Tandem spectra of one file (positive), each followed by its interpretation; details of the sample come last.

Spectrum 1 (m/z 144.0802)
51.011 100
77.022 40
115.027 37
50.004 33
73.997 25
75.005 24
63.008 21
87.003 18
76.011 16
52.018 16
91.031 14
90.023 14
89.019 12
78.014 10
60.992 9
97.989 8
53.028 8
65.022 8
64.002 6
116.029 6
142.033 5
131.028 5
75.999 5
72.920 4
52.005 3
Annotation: The ion is C10H10N+. A better scan would help confirm this. Much of the strong signal is not assigned to this ion. Eluted at 0.8 min.

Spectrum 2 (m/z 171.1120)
51.023 100 C4H3+
75.021 36
89.038 34 C7H5+ (loss of CH10N2O2)
115.051 27 C4H7N2O2+ (loss of C4H8)
65.037 25 C5H5+
56.048 23 C3H6N+
98.012 12
66.938 12
77.038 12 C6H5+ (loss of C2H10N2O2)
63.022 10 C5H3+
55.934 10
91.054 9 C7H7+ (loss of CH8N2O2)
57.022 6
114.047 5
64.016 5 C4H2N+
103.024 4
50.014 4
82.064 4
Annotation: Tentative composition C8H15N2O2+. Estimated probability 0.72. Eluted at 0.8 min.

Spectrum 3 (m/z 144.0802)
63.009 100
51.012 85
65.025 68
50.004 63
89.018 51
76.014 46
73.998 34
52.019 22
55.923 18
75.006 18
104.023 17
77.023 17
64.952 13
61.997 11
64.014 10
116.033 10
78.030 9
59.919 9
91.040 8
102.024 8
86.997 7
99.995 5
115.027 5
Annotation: The ion is C10H10N+. A better scan would help confirm this. Much of the strong signal is not assigned to this ion. Eluted at 0.8 min.

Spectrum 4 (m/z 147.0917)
77.038 100 C6H5+ phenyl
51.023 93 C4H3+ (loss of C5H8N2)
78.033 26 C5H4N+ (loss of C4H7N)
131.058 17
104.049 17 C7H6N+ (loss of C2H5N)
52.029 16
52.017 15 C3H2N+ (loss of C6H9N)
64.018 13 C4H2N+ (loss of C5H9N)
50.013 13
63.021 12 C5H3+ (loss of C4H8N2)
89.038 12 C7H5+ (loss of C2H6N2)
90.044 10
64.028 9
104.059 8
65.036 7
105.049 6
79.042 6
53.039 6 C4H5+ (loss of C5H6N2)
114.029 6
80.048 4 C5H6N+ (loss of C4H5N)
91.055 4
62.016 4
132.068 3
66.038 3
54.034 3
Annotation: [M+H]+ of C9H10N2, probably Dimethylbenzimidazole, Cc1cc2nc[nH]c2cc1C. Estimated probability 0.71. Eluted at 0.9 min.
Possible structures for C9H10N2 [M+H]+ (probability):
  Dimethylbenzimidazole, Cc1cc2nc[nH]c2cc1C 71%
  something else 29%

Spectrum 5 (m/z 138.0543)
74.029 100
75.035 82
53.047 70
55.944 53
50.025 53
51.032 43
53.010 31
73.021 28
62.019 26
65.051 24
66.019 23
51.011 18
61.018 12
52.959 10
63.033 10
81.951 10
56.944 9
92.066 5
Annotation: The ion is C7H8NO2+. Much of the strong signal is not assigned to this ion. Eluted at 0.9 min.

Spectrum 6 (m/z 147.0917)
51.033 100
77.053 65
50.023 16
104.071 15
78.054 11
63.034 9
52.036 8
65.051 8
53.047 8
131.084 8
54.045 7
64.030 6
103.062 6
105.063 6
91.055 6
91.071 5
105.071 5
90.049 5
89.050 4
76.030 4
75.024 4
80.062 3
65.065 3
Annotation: The ion is C9H11N2+. A better scan would help confirm this. Much of the strong signal is not assigned to this ion. Eluted at 0.9 min.

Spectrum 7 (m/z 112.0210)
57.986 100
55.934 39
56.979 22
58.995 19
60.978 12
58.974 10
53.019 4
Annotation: Reads as inorganic or metal-containing ion. Estimated probability 0.80. Eluted at 0.8 min.

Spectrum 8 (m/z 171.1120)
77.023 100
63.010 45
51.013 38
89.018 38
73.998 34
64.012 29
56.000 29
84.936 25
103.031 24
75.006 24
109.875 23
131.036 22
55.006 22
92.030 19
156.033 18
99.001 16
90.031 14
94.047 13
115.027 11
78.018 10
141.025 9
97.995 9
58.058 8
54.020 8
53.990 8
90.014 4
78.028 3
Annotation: Tentative composition C8H15N2O2+. A better scan would help confirm this. Much of the strong signal is not assigned to this ion. Eluted at 0.9 min.

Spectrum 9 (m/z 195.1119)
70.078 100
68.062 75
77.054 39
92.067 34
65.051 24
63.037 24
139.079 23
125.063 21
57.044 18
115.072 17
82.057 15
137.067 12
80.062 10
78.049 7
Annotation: Tentative composition C10H15N2O2+. A better scan would help confirm this. Much of the strong signal is not assigned to this ion. Eluted at 0.9 min.

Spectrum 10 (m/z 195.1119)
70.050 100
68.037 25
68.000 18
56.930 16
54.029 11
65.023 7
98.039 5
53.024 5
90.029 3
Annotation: Tentative composition C10H15N2O2+. A better scan would help confirm this. Much of the strong signal is not assigned to this ion. Eluted at 0.9 min.

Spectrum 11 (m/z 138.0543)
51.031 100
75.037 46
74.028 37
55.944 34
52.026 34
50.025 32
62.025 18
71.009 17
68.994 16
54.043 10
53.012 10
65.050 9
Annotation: The ion is C7H8NO2+. Much of the strong signal is not assigned to this ion. Eluted at 0.9 min.

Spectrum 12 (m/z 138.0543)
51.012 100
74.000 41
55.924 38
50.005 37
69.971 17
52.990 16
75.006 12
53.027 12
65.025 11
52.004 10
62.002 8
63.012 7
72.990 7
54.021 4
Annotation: Tentative composition C7H8NO2+. A better scan would help confirm this. Much of the strong signal is not assigned to this ion. Eluted at 0.9 min.

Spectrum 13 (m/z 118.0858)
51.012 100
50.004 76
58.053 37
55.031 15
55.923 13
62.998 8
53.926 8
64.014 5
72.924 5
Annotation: The ion is C5H12NO2+. A better scan would help confirm this. Much of the strong signal is not assigned to this ion. Eluted at 0.9 min.

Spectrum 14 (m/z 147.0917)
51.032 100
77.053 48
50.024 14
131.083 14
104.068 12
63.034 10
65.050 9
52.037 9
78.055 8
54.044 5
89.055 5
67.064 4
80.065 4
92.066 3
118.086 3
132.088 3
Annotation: The ion is C9H11N2+. A better scan would help confirm this. Much of the strong signal is not assigned to this ion. Eluted at 0.9 min.

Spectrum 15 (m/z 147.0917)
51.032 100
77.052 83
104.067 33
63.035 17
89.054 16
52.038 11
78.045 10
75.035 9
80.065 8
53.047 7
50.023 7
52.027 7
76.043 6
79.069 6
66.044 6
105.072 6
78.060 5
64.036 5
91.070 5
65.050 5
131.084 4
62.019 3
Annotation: The ion is C9H11N2+. A better scan would help confirm this. Much of the strong signal is not assigned to this ion. Eluted at 0.9 min.

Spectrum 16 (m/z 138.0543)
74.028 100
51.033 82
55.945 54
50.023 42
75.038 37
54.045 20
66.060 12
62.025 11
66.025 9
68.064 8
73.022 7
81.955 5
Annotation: The ion is C7H8NO2+. Much of the strong signal is not assigned to this ion. Eluted at 0.9 min.

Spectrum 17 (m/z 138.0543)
55.934 100
74.016 87
75.024 37
51.022 31 C4H3+ (loss of C3H5NO2)
50.014 30
54.035 20 C3H4N+ (loss of C4H4O2)
55.955 15
62.947 12
93.057 11
51.937 11
70.995 11
52.999 11
55.017 9 C3H3O+ (loss of C4H5NO)
94.064 7 C6H8N+ (loss of CO2)
59.931 6
76.031 5
53.022 4
Annotation: Tentative composition C7H8NO2+. Estimated probability 0.53. Eluted at 0.9 min.

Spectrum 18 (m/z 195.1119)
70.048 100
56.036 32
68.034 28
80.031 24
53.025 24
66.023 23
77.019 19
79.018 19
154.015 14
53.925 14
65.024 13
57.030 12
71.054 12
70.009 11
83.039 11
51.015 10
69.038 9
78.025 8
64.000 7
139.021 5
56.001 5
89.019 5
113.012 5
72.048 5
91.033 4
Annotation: Tentative composition C10H15N2O2+. A better scan would help confirm this. Much of the strong signal is not assigned to this ion. Eluted at 0.8 min.

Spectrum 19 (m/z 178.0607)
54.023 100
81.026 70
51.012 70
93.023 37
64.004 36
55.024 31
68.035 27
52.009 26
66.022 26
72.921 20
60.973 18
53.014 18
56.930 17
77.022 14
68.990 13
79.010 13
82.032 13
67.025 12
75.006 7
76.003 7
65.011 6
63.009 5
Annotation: Tentative composition C8H8N3O2+. A better scan would help confirm this. Much of the strong signal is not assigned to this ion. Eluted at 0.8 min.

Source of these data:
Organism or sample type: Antarctic bacteria
Instrument: Agilent QTOF
Preparation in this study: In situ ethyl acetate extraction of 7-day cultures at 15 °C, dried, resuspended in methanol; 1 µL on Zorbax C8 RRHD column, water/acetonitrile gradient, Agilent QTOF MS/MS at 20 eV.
Medium: YES
Treatment: lipopolysaccharide (LPS)
Project: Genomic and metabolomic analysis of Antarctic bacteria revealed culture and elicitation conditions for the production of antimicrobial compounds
